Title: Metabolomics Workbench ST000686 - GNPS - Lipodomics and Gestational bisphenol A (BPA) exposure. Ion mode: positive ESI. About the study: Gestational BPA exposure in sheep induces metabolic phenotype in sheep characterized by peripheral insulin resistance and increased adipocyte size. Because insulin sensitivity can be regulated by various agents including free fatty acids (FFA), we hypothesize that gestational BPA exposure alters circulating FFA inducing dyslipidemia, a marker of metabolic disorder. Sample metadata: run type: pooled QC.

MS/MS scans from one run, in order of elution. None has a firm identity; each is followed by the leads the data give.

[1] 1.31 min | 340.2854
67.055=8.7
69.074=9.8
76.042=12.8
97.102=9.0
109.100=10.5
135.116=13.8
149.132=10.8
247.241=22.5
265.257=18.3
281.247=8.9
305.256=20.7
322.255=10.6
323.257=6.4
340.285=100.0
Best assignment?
Likely formula C20H37NO3 ([M+H]+, ion C20H38NO3+). Likely class: Carboxylic acids and derivatives. Confidence 0.80.
Peaks:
  m/z 67.055 C5H7+
  m/z 97.102 C7H13+
  m/z 109.100 C8H13+
  m/z 135.116 C10H15+
  m/z 149.132 C11H17+ (C9H21NO3 lost)
  m/z 247.241 C18H31+ (C2H7NO3 lost)
  m/z 281.247 C18H33O2+ (C2H5NO lost)
  m/z 323.257 C20H35O3+ (NH3 lost)
  m/z 340.285 C20H38NO3+ precursor

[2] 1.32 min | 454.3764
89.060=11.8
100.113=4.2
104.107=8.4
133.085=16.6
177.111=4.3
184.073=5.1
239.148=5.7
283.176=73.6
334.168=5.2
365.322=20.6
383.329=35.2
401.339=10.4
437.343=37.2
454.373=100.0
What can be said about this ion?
Likely formula C23H48O7 ([M+NH4]+, ion C23H52NO7+). This scan alone may not settle the call. Confidence 0.87.
Ranked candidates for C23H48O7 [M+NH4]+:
  CCCCCCCCCCCOCCOCCOCCOCCOCCOCCO 32%
  CCCCCCCCCC(C)OCCOCCOCCOCCOCCOCCO (in silico) 3%
  something else 65%
Peaks:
  m/z 89.060 C4H9O2+
  m/z 133.085 C6H13O3+
  m/z 239.148 C10H23O6+
  m/z 283.176 C12H27O7+ (C11H25N lost)
  m/z 454.373 C23H52NO7+ precursor

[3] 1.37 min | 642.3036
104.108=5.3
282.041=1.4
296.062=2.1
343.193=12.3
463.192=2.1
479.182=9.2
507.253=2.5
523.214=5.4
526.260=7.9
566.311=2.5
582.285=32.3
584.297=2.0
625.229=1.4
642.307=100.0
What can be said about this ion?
Losses from the precursor: C2H4O2 to 582.285. By mass alone: 104.108 C5H14NO+. No confident formula. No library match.

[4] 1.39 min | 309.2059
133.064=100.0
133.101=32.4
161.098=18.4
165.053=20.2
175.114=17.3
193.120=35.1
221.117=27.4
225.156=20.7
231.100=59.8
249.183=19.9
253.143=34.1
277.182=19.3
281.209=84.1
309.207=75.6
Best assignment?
Best ion formula, uncertain: C18H29O4+. Confidence 0.70.
Peaks:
  m/z 133.064 C9H9O+ (C9H20O3 lost)
  m/z 133.101 C10H13+ (C8H16O4 lost)
  m/z 165.053 C9H9O3+ (C9H20O lost)
  m/z 221.117 C13H17O3+ (C5H12O lost)
  m/z 249.183 C16H25O2+ (C2H4O2 lost)
  m/z 253.143 C14H21O4+ (C4H8 lost)
  m/z 277.182 C17H25O3+ (CH4O lost)
  m/z 281.209 C17H29O3+ (CO lost)
  m/z 309.207 C18H29O4+ precursor

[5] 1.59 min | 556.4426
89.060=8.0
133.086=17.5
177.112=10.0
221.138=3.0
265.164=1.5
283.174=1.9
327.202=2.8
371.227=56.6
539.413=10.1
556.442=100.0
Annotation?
Likely Octaethylene glycol monododecyl ether, CCCCCCCCCCCCOCCOCCOCCOCCOCCOCCOCCOCCO or a close isomer (C28H58O9, [M+NH4]+). Likely class: Organooxygen compounds. Confidence 0.71.
Ranked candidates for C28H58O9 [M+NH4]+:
  Octaethylene glycol monododecyl ether, CCCCCCCCCCCCOCCOCCOCCOCCOCCOCCOCCOCCO 71%
  something else 29%
Peaks:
  m/z 89.060 C4H9O2+
  m/z 133.086 C6H13O3+
  m/z 177.112 C8H17O4+
  m/z 221.138 C10H21O5+
  m/z 327.202 C14H31O8+
  m/z 371.227 C16H35O9+ (C12H27N lost)
  m/z 539.413 C28H59O9+ (NH3 lost)
  m/z 556.442 C28H62NO9+ precursor

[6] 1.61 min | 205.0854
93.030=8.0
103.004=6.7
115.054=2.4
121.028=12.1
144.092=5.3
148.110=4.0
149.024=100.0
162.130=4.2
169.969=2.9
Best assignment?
Likely Monobutyl phthalate, CCCCOC(=O)c1ccccc1C(=O)O or a close isomer (C12H14O4, [M+H-H2O]+). Likely class: Benzene and substituted derivatives. Confidence 0.80.
Ranked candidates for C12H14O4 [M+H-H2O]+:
  Monobutyl phthalate, CCCCOC(=O)c1ccccc1C(=O)O 38%
  something else 62%
Peaks:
  m/z 121.028 C7H5O2+ (C5H8O lost)
  m/z 149.024 C8H5O3+ (C4H8 lost)

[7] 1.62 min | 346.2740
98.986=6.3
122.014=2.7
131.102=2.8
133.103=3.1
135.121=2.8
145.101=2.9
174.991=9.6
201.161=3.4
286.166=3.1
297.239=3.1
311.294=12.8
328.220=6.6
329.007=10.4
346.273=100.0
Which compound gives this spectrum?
Best ion formula, uncertain: C22H36NO2+.

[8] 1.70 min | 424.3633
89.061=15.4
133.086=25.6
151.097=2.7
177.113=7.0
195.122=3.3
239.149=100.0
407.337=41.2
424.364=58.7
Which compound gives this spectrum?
Likely Laureth-5, CCCCCCCCCCCCOCCOCCOCCOCCOCCO or a close isomer (C22H46O6, [M+NH4]+). Likely class: Organooxygen compounds. Confidence 0.78.
Ranked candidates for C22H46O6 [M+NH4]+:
  Laureth-5, CCCCCCCCCCCCOCCOCCOCCOCCOCCO 78%
  CCCCCCCCCCC(C)OCCOCCOCCOCCOCCO 4%
  something else 18%
Peaks:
  m/z 239.149 C10H23O6+ (C12H27N lost)
  m/z 407.337 C22H47O6+ (NH3 lost)
  m/z 424.364 C22H50NO6+ precursor

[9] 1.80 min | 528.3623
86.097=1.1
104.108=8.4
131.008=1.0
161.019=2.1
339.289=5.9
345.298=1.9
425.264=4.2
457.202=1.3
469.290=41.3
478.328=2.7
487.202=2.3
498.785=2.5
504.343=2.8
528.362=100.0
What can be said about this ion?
Losses from the precursor: C3H9N to 469.290. By mass alone: 104.108 C5H14NO+. No confident formula. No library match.

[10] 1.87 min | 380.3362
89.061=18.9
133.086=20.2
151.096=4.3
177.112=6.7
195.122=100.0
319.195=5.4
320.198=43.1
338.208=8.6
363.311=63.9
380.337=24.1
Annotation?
Likely 3,6,9,12-Tetraoxatetracosan-1-ol, CCCCCCCCCCCCOCCOCCOCCOCCO or a close isomer (C20H42O5, [M+NH4]+). Likely class: Organooxygen compounds. Confidence 0.76.
Ranked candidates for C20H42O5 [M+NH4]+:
  3,6,9,12-Tetraoxatetracosan-1-ol, CCCCCCCCCCCCOCCOCCOCCOCCO 76%
  2-[2-[2-[2-(3-methylundecoxy)ethoxy]ethoxy]ethoxy]ethanol, CCCCCCCCC(C)CCOCCOCCOCCOCCO 4%
  something else 20%
Peaks:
  m/z 151.096 C6H15O4+
  m/z 195.122 C8H19O5+ (C12H27N lost)
  m/z 363.311 C20H43O5+ (NH3 lost)
  m/z 380.337 C20H46NO5+ precursor

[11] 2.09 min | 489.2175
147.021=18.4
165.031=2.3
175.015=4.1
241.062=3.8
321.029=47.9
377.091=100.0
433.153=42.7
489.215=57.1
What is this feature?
Best ion formula, uncertain: C23H39O7P2+. Another ion of the same compound would help confirm this. Confidence 0.78.
Peaks:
  m/z 147.021 C5H8O3P+
  m/z 175.015 C6H8O4P+
  m/z 321.029 C11H15O7P2+ (C12H24 lost)
  m/z 377.091 C15H23O7P2+ (C8H16 lost)
  m/z 433.153 C19H31O7P2+ (C4H8 lost)
  m/z 489.215 C23H39O7P2+ precursor

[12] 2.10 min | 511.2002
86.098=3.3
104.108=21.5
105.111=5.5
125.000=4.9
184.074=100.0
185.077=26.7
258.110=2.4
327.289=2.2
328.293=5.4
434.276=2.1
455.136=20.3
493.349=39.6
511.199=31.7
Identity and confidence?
Losses from the precursor: C4H8 to 455.136. By mass alone: 104.108 C5H14NO+. No confident formula. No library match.

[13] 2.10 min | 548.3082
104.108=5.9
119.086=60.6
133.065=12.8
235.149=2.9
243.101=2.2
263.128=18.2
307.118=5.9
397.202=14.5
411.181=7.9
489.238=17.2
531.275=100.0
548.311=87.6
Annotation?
Losses from the precursor: C3H9N to 489.238. By mass alone: 119.086 C9H11+, 104.108 C5H14NO+. No confident formula. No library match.

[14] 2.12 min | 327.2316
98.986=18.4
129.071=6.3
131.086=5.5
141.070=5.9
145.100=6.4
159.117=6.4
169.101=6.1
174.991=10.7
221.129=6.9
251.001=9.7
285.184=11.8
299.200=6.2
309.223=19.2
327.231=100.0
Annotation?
Best ion formula, uncertain: C22H31O2+. Confidence 0.80.
Peaks:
  m/z 129.071 C10H9+ (C12H22O2 lost)
  m/z 131.086 C10H11+ (C12H20O2 lost)
  m/z 141.070 C11H9+ (C11H22O2 lost)
  m/z 145.100 C11H13+ (C11H18O2 lost)
  m/z 159.117 C12H15+ (C10H16O2 lost)
  m/z 169.101 C13H13+ (C9H18O2 lost)
  m/z 285.184 C19H25O2+ (C3H6 lost)
  m/z 299.200 C20H27O2+ (C2H4 lost)
  m/z 309.223 C22H29O+ (H2O lost)
  m/z 327.231 C22H31O2+ precursor

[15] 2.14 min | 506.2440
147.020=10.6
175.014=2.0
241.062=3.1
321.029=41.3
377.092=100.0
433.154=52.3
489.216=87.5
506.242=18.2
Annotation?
Likely formula C23H38O7P2 ([M+NH4]+, ion C23H42NO7P2+). Confidence 0.81.
Ranked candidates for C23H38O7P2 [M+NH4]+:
  CC(C)(C)c1cc(C(C)(C)C)c(OP2OCC3(CO2)COP(=O)(O)OC3)c(C(C)(C)C)c1 (in silico) 18%
  something else 82%
Peaks:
  m/z 147.020 C5H8O3P+
  m/z 321.029 C11H15O7P2+ (C12H27N lost)
  m/z 377.092 C15H23O7P2+ (C8H19N lost)
  m/z 433.154 C19H31O7P2+ (C4H11N lost)
  m/z 489.216 C23H39O7P2+ (NH3 lost)
  m/z 506.242 C23H42NO7P2+ precursor

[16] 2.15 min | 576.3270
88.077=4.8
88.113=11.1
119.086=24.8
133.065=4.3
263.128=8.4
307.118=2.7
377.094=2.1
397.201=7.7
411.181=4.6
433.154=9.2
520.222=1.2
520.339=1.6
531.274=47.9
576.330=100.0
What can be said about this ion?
By mass alone: 119.086 C9H11+, 88.113 C5H14N+, 88.077 C4H10NO+. Tentative formulas, best first: C28H51NO9P+ 0.16. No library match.

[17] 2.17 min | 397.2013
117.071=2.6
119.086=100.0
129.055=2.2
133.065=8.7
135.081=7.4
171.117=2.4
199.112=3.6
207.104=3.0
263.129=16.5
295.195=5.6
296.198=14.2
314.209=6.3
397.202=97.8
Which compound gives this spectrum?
Best ion formula, uncertain: C24H29O5+. Confidence 0.66.
Ranked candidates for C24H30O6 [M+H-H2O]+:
  Dimethyldibenzylidene sorbitol, Cc1ccc(C2OC3COC(c4ccc(C)c(C)c4)OC3C(C(O)CO)O2)cc1C 17%
  something else 83%
Peaks:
  m/z 119.086 C9H11+
  m/z 133.065 C9H9O+
  m/z 135.081 C9H11O+
  m/z 263.129 C15H19O4+ (C9H10O lost)
  m/z 397.202 C24H29O5+ precursor

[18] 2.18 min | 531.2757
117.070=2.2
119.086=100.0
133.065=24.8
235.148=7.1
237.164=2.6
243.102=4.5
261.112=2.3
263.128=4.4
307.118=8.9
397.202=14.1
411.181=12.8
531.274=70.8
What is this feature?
Best ion formula, uncertain: C33H39O6+. Another ion of the same compound would help confirm this. Confidence 0.62.
Peaks:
  m/z 119.086 C9H11+
  m/z 133.065 C9H9O+
  m/z 235.148 C18H19+
  m/z 243.102 C15H15O3+
  m/z 263.128 C15H19O4+
  m/z 307.118 C16H19O6+
  m/z 397.202 C24H29O5+ (C9H10O lost)
  m/z 411.181 C24H27O6+ (C9H12 lost)
  m/z 531.274 C33H39O6+ precursor

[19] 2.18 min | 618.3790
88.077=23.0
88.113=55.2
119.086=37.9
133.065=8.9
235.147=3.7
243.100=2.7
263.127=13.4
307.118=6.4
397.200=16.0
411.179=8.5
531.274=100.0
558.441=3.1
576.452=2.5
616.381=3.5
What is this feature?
By mass alone: 119.086 C9H11+, 88.113 C5H14N+, 88.077 C4H10NO+. Tentative formulas, best first: C38H52NO6+ 0.15. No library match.

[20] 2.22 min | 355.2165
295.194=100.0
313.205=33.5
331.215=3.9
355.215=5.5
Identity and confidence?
Losses from the precursor: C2H2O to 313.205, C2H4O2 to 295.194. Tentative formulas, best first: C17H31N4O2S+ 0.11. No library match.

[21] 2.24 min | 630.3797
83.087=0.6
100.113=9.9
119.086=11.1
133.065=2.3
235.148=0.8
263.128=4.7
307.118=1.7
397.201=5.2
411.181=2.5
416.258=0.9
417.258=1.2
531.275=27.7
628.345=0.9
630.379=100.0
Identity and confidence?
By mass alone: 119.086 C9H11+, 100.113 C6H14N+. Tentative formulas, best first: C39H52NO6+ 0.14. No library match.

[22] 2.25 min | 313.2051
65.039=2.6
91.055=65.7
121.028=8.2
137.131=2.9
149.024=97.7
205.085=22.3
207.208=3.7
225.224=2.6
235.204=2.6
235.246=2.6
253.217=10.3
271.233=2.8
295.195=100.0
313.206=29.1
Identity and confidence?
Losses from the precursor: H2O to 295.195. By mass alone: 91.055 C7H7+. No confident formula. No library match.

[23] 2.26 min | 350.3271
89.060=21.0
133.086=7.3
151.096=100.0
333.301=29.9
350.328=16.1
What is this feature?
[M+NH4]+ of C19H40O4; a weak lead is 2-[2-(2-tridecoxyethoxy)ethoxy]ethanol, CCCCCCCCCCCCCOCCOCCOCCO or something close to it. Confidence 0.51.
Ranked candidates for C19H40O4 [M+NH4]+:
  2-[2-(2-tridecoxyethoxy)ethoxy]ethanol, CCCCCCCCCCCCCOCCOCCOCCO 51%
  something else 49%
Peaks:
  m/z 151.096 C6H15O4+ (C13H29N lost)
  m/z 333.301 C19H41O4+ (NH3 lost)
  m/z 350.328 C19H44NO4+ precursor

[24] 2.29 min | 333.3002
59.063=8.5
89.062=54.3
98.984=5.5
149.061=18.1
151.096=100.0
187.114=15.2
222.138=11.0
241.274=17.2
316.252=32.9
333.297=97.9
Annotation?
Best ion formula, uncertain: C19H41O4+. This scan alone may not settle the call.

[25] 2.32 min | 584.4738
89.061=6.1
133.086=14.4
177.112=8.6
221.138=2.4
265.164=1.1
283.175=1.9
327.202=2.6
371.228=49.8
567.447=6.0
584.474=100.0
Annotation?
Likely formula C30H62O9 ([M+NH4]+, ion C30H66NO9+). Confidence 0.81.
Ranked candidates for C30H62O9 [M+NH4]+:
  CCCCCCCCCCCCCCOCCOCCOCCOCCOCCOCCOCCOCCO 43%
  CCCCCCCCCCCCC(C)OCCOCCOCCOCCOCCOCCOCCOCCO (in silico) 5%
  something else 52%
Peaks:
  m/z 89.061 C4H9O2+
  m/z 133.086 C6H13O3+
  m/z 177.112 C8H17O4+
  m/z 221.138 C10H21O5+
  m/z 327.202 C14H31O8+
  m/z 371.228 C16H35O9+
  m/z 567.447 C30H63O9+ (NH3 lost)
  m/z 584.474 C30H66NO9+ precursor

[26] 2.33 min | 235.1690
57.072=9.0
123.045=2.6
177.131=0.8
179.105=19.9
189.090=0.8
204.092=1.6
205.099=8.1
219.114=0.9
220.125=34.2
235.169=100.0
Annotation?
The ion is C15H23O2+.

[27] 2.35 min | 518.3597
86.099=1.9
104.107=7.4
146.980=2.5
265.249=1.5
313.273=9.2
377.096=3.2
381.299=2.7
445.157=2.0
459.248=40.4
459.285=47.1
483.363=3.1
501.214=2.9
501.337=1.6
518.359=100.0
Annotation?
A weak lead: LPC O-17:0, C25H54NO6P, [M+Na]+. Confidence 0.59.
Peaks:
  m/z 104.107 C5H14NO+
  m/z 313.273 C19H37O3+
  m/z 459.285 C22H45NaO6P+ (C3H9N lost)
  m/z 518.359 C25H54NNaO6P+ precursor

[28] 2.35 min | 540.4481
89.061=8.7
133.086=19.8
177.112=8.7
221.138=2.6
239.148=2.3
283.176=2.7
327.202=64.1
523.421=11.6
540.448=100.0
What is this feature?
Likely formula C28H58O8 ([M+NH4]+, ion C28H62NO8+). Confidence 0.87.
Ranked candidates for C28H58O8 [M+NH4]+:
  CCCCCCCCCCCCCCOCCOCCOCCOCCOCCOCCOCCO 26%
  CCCCCCCCCCCCC(C)OCCOCCOCCOCCOCCOCCOCCO (in silico) 6%
  something else 68%
Peaks:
  m/z 283.176 C12H27O7+
  m/z 327.202 C14H31O8+
  m/z 523.421 C28H59O8+ (NH3 lost)
  m/z 540.448 C28H62NO8+ precursor

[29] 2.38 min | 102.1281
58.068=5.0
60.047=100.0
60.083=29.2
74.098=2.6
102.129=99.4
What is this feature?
Best ion formula, uncertain: C6H16N+.
